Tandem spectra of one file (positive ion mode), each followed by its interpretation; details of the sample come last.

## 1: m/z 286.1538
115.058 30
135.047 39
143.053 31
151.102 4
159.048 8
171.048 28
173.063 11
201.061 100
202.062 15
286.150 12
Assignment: Likely formula C16H19N3O2 ([M+H]+, ion C16H20N3O2+). Much of the strong signal is not assigned to this ion. It comes off at 7.9 min.

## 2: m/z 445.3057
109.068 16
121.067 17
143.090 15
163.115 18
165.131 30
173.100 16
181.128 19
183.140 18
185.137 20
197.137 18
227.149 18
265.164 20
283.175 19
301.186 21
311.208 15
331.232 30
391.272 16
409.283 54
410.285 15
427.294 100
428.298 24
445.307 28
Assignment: Neutral losses: H2O to 427.294, 2 H2O to 409.283, 3 H2O to 391.272. It comes off at 8.0 min.

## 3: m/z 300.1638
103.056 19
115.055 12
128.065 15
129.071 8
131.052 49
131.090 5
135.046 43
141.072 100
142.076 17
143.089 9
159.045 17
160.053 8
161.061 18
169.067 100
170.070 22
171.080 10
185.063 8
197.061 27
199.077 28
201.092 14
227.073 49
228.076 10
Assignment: Formula candidates: C15H26NO3S+, score 0.25. It comes off at 8.2 min.

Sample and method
Listed for the study as a whole: Homo sapiens, Rattus norvegicus
Mass spectrometer: maXis
Preparation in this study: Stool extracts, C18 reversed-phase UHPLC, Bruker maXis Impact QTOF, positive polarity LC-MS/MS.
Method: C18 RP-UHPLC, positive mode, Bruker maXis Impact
Material: stool
Study: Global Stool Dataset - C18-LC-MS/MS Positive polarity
